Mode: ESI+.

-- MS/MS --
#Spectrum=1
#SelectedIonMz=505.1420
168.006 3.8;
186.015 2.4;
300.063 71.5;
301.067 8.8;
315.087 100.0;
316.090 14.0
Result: Best ion formula, uncertain: C26H26NaO9+. This ion alone may not settle the call. RT = 172 s

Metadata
Mass spectrometer: Maxis II HD Bruker q-TOF
Preparation in this study: Pooled pure compounds per plate column, analysed by LC-ESI-MS/MS on a Maxis II HD Bruker q-TOF in positive mode with one LC method.
Material: 4-methoxy-7-methylfuro[3,2-g]chromen-5-one
Run type: standard
Dataset: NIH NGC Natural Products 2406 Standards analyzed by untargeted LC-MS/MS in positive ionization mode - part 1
